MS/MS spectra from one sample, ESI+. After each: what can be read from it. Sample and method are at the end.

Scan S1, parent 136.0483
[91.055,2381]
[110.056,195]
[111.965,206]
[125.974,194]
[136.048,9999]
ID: Composition C4H7N3NaO+; not identified further. This ion alone may not settle the call. RT = 0.3 min

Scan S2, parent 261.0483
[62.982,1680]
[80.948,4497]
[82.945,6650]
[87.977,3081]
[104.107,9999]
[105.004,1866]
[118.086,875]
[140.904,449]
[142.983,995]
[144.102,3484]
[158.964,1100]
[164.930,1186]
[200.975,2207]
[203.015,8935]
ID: Unassigned. RT = 0.3 min

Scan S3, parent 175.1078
[56.966,1512]
[70.066,2221] C4H8N+ (loss of C3H7NO3)
[72.081,9999] C4H10N+ (loss of C3H5NO3)
[87.045,2154] C4H7O2+ (loss of C3H8N2O)
[92.900,4587]
[110.976,602]
[112.076,1092] C6H10NO+ (loss of CH5NO2)
[116.071,494] C5H10NO2+ (loss of C2H5NO)
[118.086,4746] C5H12NO2+ (loss of C2H3NO)
[128.986,797]
[129.102,4953] C6H13N2O+ (loss of CH2O2)
[133.927,3403]
[146.996,740]
[151.938,7182]
ID: [M+H]+ of C7H14N2O3; a weak lead is Gly-Val, CC(C)C(NC(=O)CN)C(=O)O or something close to it. Likely class: Carboxylic acids and derivatives. Estimated probability 0.60. RT = 0.5 min.
Ranked candidates for C7H14N2O3 [M+H]+: Gly-Val, CC(C)C(NC(=O)CN)C(=O)O 60%; other 40%

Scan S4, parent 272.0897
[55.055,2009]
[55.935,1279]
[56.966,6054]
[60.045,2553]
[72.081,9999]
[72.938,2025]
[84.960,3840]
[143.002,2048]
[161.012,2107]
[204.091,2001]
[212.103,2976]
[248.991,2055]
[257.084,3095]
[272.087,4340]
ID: Small ions: 72.081 C4H10N+, 60.045 C2H6NO+, 55.055 C4H7+. RT = 0.6 min

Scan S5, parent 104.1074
[58.066,1022] C3H8N+ dimethyliminium
[59.074,76]
[60.081,2773] C3H10N+ protonated trimethylamine
[60.958,108]
[86.097,70]
[97.008,106]
[104.107,9999] precursor
ID: [M]+ of C5H14NO, probably Choline, C[N+](C)(C)CCO. Likely class: Organonitrogen compounds. Estimated probability 0.90. RT = 0.7 min.
Ranked candidates for C5H14NO [M]+: Choline, C[N+](C)(C)CCO 90%; other 10%

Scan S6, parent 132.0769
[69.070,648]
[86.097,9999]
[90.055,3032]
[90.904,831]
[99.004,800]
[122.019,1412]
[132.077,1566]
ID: Composition C4H10N3O2+; not identified further. Some main peaks are unassigned, so the spectrum may be mixed. RT = 0.8 min

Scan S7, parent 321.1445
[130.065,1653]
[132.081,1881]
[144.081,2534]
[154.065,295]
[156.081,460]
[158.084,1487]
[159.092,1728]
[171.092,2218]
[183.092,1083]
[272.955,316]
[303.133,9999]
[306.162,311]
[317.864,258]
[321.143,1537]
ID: Neutral losses: C6H10O5 to 159.092. Small ions: 171.092 C11H11N2+, 159.092 C10H11N2+, 144.081 C10H10N+, 132.081 C9H10N+, 130.065 C9H8N+. Commonly read as 159.092 (tryptophan immonium), 130.065 (indole methylene), though other structures fit. RT = 1.2 min

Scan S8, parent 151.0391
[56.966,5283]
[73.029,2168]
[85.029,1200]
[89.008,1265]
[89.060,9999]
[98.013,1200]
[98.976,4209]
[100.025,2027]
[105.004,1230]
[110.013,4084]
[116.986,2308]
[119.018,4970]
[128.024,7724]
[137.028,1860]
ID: Small ions: 89.060 C4H9O2+, 85.029 C4H5O2+, 73.029 C3H5O2+. Commonly read as 89.060 (polyethylene glycol unit), though other structures fit. RT = 2.0 min

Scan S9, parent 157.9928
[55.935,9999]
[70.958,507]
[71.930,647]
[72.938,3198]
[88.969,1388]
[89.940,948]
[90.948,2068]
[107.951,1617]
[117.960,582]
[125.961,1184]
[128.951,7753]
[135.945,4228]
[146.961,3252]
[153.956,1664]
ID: Likely inorganic or metal-containing ion. Estimated probability 0.80. RT = 2.4 min

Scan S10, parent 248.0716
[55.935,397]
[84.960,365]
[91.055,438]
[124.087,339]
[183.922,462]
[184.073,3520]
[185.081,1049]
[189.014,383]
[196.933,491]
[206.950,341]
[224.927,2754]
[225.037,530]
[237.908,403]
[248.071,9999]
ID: Small ions: 124.087 C6H10N3+, 91.055 C7H7+. RT = 2.7 min

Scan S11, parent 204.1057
[55.055,2472] C4H7+ (loss of C5H11NO2S)
[58.996,5380] C2H3S+ (loss of C7H15NO2)
[60.045,7856] C2H6NO+ (loss of C7H12OS)
[76.022,1821] C2H6NS+ (loss of C7H12O2)
[81.070,5839] C6H9+ (loss of C3H9NO2S)
[85.029,2359] C4H5O2+ (loss of C5H13NS)
[86.990,2685] C3H3OS+ (loss of C6H15NO)
[100.112,9130] C6H14N+ (loss of C3H4O2S)
[105.001,1774] C3H5O2S+ (loss of C6H13N)
[139.982,2080]
[158.060,1798]
[158.100,3813] C8H16NS+ (loss of CH2O2)
[187.079,9999] C9H15O2S+ (loss of NH3)
[204.105,7514] precursor
ID: [M+H]+ of C9H17NO2S; best candidate, uncertain: 2-pentyl-1,3-thiazolidine-4-carboxylic acid, CCCCCC1NC(C(=O)O)CS1. Likely class: Carboxylic acids and derivatives. Estimated probability 0.50. RT = 3.4 min.
Ranked candidates for C9H17NO2S [M+H]+: 2-pentyl-1,3-thiazolidine-4-carboxylic acid, CCCCCC1NC(C(=O)O)CS1 50%; 2-pentan-2-yl-1,3-thiazolidine-4-carboxylic acid, CCCC(C)C1NC(C(=O)O)CS1 6%; other 44%

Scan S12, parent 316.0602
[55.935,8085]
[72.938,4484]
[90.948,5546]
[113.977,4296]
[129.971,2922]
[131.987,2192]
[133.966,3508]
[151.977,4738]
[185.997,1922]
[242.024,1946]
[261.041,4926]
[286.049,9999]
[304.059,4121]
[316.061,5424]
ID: Likely inorganic or metal-containing ion. Estimated probability 0.80. RT = 3.7 min

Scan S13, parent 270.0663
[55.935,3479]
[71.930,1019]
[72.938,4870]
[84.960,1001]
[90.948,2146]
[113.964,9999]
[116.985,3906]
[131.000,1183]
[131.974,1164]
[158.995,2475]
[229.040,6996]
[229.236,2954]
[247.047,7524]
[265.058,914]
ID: Reads as iron adduct ion (FeC10H18N2O3+). Estimated probability 0.87. RT = 4.2 min

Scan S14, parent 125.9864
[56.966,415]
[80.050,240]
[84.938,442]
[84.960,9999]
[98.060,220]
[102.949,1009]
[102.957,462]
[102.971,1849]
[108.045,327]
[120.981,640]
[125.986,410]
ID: Reads as calcium adduct ion (CaC3H4NO2+). Estimated probability 0.65. RT = 4.5 min

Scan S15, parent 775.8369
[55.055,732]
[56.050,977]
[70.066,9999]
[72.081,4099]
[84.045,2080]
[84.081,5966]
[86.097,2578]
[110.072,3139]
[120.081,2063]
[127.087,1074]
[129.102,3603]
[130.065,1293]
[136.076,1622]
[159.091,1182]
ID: Small ions: 159.091 C10H11N2+, 130.065 C9H8N+, 120.081 C8H10N+, 110.072 C5H8N3+, 86.097 C5H12N+, 84.081 C5H10N+, 84.045 C4H6NO+, 72.081 C4H10N+, 70.066 C4H8N+, 56.050 C3H6N+, 55.055 C4H7+. Commonly read as 120.081 (phenylalanine immonium), 110.072 (histidine immonium), 86.097 (leucine or isoleucine immonium), though other structures fit. RT = 4.5 min

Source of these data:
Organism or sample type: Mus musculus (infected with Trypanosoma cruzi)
MS platform: Q Exactive
Preparation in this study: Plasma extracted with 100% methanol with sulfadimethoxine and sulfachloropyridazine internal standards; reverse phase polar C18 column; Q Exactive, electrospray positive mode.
Latitude and longitude as deposited: 35.19 N, 97.44 W
Material: blood plasma
Treatment: vehicle
Health: acute Chagas disease
Extract: methanol (100%)
Method: polar C18, positive mode, Q Exactive
Data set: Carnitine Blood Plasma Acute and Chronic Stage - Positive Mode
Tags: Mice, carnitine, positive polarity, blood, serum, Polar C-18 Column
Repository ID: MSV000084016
